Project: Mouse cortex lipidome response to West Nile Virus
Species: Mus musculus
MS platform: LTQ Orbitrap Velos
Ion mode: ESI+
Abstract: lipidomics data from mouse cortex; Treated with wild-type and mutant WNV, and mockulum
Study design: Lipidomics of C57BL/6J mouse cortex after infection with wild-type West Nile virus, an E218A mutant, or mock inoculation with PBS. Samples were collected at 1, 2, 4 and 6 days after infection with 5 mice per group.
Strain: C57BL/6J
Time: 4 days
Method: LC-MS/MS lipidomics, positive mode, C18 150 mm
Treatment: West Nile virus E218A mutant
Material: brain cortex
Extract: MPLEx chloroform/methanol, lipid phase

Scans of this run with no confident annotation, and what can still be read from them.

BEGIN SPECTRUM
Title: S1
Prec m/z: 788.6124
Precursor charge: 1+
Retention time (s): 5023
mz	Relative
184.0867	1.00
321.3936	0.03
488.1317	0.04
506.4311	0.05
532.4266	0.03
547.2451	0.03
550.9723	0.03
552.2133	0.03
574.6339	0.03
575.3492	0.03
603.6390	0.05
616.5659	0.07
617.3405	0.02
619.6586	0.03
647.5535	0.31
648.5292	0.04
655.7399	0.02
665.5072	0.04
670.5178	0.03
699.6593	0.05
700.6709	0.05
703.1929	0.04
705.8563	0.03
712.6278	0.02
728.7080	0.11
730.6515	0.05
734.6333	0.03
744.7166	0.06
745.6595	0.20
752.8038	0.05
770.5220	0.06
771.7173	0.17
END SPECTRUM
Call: Peaks explained: 647.5535 C41H76O3P+, 616.5659 C40H74NO3+, 506.4311 C28H61NO4P+. Tentative composition C44H87NO8P+.

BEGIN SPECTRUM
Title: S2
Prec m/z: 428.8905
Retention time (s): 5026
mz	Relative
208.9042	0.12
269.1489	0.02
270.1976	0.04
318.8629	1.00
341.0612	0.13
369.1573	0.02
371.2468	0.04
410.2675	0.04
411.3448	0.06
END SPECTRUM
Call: Ion formula C9H16Cl6O4P+; adduct and structure open. This scan alone may not settle the call.

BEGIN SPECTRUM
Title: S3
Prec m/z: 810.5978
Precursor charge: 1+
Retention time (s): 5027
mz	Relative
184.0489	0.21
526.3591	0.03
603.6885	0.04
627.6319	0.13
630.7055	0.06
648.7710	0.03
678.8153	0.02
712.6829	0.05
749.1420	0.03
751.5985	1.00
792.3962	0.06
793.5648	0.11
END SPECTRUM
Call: Tentative composition C46H85NO8P+. Class: Glycerophospholipids.

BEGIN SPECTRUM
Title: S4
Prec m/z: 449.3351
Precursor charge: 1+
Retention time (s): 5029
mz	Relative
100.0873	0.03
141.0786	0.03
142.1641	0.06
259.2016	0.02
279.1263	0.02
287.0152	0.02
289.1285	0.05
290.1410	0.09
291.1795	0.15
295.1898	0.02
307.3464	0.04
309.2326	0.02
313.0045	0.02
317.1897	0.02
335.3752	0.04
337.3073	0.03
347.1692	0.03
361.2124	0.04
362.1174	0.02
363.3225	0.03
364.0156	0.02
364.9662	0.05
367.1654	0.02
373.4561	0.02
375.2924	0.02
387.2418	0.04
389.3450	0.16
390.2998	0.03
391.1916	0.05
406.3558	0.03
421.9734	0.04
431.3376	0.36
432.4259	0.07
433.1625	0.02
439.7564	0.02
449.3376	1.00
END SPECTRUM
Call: Tentative composition C26H45N2O4+. This scan alone may not settle the call.

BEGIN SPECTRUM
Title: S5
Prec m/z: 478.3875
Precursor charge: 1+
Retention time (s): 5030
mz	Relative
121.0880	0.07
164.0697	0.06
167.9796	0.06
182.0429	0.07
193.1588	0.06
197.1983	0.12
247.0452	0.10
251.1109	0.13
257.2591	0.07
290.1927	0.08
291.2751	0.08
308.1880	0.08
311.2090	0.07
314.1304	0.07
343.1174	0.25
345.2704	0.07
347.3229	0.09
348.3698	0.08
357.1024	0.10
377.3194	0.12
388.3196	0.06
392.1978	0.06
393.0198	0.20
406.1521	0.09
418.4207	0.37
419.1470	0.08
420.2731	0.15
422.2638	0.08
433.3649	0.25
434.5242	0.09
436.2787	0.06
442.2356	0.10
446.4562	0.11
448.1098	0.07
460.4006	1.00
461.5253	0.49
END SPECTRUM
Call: Fragment formulas: 388.3196 C25H42NO2+, 377.3194 C28H41+, 193.1588 C13H21O+, 164.0697 C9H10NO2+. Tentative composition C29H52NO4+.

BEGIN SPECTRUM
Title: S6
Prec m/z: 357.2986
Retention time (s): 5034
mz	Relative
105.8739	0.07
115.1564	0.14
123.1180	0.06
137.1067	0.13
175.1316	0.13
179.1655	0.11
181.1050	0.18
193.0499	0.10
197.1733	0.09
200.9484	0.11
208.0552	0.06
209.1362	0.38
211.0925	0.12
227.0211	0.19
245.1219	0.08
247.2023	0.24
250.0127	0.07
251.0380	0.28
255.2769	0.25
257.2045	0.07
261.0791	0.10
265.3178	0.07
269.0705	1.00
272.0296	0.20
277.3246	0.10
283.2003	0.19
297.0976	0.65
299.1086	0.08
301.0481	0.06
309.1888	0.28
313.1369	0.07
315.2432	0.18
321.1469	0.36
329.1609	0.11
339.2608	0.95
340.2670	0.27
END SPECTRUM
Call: Tentative composition C21H41O4+. This scan alone may not settle the call.

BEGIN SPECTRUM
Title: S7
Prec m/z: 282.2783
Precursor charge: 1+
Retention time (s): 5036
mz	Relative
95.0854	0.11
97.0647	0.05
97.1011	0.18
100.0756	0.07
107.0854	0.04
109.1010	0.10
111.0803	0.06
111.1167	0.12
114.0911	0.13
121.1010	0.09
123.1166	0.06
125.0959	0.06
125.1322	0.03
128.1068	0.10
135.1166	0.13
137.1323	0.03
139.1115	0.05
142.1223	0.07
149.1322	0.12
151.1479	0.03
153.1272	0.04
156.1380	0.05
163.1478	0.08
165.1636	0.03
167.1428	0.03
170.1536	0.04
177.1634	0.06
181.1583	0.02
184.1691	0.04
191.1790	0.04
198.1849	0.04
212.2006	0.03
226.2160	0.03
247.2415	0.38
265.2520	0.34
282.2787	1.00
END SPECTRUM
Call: Mass differences fit NH3 to 265.2520, H2O + NH3 to 247.2415. Main product ions: 265.2520 C18H33O+, 247.2415 C18H31+. A weak lead: FA 18:1 amide, C18H35NO, [M+H]+.

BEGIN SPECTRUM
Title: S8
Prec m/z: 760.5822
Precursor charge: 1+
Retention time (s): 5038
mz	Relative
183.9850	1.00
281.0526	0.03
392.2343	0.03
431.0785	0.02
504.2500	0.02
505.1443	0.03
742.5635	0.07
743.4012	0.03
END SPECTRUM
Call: Tentative composition C42H83NO8P+. This scan alone may not settle the call. Much of the strong signal is not assigned to this ion.

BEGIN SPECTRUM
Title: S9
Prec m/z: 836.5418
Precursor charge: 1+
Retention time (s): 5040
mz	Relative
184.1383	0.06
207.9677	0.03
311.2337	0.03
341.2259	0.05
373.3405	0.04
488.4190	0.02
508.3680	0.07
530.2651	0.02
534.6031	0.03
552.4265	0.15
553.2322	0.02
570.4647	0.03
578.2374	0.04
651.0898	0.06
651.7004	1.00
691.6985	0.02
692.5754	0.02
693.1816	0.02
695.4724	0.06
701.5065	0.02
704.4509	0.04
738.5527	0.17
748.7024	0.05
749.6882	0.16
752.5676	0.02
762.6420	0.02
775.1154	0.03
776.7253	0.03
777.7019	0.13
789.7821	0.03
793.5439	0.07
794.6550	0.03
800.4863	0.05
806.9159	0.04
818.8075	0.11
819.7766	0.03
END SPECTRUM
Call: Tentative composition C46H79NO10P+. This scan alone may not settle the call.

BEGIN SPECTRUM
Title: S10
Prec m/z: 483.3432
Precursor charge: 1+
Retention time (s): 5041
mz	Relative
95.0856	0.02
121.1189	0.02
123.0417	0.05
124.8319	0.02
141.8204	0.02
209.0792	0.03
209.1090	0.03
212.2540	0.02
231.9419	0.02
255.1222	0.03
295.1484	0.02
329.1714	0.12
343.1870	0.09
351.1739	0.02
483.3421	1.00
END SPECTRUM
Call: Fragments: 343.1870 C19H28NaO4+, 329.1714 C18H26NaO4+. Tentative composition C29H48NaO4+.
Possible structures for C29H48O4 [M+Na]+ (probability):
  1-O-decyl 2-O-undecyl benzene-1,2-dicarboxylate, CCCCCCCCCCCOC(=O)c1ccccc1C(=O)OCCCCCCCCCC, p=0.13
  2-O-(8-methylnonyl) 1-O-undecyl benzene-1,2-dicarboxylate, CCCCCCCCCCCOC(=O)c1ccccc1C(=O)OCCCCCCCC(C)C, p=0.04
  1-O-decyl 2-O-(9-methyldecyl) benzene-1,2-dicarboxylate, CCCCCCCCCCOC(=O)c1ccccc1C(=O)OCCCCCCCCC(C)C, p=0.04
  CC(C)CCCCCCCCOC(=O)c1ccccc1C(=O)OCCCCCCCC(C)C, p=0.03
  something else, p=0.76

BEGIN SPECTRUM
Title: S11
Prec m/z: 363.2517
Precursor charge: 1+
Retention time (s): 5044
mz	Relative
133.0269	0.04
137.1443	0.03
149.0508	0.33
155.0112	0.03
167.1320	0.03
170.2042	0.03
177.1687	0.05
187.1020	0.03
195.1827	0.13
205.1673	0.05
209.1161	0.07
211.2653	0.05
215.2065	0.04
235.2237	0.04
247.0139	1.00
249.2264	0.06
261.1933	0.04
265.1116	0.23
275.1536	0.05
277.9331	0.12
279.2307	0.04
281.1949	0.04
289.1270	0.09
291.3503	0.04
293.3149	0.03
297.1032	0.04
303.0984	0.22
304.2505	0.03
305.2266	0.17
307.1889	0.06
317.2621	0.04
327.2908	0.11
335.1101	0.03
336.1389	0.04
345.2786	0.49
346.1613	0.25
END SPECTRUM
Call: Tentative composition C22H35O4+. This scan alone may not settle the call. Much of the strong signal is not assigned to this ion.

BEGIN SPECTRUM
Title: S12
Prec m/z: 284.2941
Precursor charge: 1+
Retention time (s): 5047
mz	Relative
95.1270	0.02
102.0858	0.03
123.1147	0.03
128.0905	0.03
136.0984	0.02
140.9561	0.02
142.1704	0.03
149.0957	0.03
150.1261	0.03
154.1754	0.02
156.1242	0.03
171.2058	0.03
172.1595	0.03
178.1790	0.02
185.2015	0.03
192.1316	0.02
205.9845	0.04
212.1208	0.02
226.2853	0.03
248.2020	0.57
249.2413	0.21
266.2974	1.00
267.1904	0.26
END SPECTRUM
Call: Tentative composition C18H38NO+.

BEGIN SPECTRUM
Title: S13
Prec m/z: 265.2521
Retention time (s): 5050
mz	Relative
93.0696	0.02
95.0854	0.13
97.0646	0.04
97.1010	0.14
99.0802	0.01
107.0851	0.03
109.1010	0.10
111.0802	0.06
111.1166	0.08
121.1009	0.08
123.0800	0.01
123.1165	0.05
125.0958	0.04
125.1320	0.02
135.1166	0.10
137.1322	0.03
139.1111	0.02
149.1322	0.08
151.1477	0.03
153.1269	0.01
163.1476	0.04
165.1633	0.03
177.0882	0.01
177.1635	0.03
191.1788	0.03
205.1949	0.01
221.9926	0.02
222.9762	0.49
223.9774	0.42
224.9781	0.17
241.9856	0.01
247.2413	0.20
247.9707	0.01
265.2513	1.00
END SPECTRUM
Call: Mass differences fit H2O to 247.2413. Assigned ions: 247.2413 C18H31+, 109.1010 C8H13+, 97.1010 C7H13+, 95.0854 C7H11+. Ion formula C18H33O+; adduct and structure open.

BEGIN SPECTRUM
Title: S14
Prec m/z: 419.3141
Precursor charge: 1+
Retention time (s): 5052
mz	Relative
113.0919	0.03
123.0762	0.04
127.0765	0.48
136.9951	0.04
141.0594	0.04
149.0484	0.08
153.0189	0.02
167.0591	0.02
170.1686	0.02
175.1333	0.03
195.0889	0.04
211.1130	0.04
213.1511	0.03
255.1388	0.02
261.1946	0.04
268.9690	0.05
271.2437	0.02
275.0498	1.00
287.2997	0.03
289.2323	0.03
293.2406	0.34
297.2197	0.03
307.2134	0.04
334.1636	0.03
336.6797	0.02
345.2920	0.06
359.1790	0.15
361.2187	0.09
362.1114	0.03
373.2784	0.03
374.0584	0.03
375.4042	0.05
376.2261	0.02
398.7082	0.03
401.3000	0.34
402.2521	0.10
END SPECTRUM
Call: Tentative composition C26H43O4+.

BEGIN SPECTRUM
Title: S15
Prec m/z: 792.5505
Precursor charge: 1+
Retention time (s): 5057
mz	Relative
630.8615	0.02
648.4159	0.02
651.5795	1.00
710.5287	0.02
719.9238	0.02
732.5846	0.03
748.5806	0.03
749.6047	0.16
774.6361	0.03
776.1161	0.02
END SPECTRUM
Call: Tentative composition C45H79NO8P+.

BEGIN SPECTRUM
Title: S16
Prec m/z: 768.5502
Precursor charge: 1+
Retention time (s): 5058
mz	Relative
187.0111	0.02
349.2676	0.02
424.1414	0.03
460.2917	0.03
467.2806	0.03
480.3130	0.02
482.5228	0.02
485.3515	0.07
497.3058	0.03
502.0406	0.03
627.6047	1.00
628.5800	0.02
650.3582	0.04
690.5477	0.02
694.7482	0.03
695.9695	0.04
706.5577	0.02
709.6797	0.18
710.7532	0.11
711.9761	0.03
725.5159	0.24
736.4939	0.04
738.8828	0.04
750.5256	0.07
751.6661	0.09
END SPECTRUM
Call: Tentative composition C43H79NO8P+. This scan alone may not settle the call.
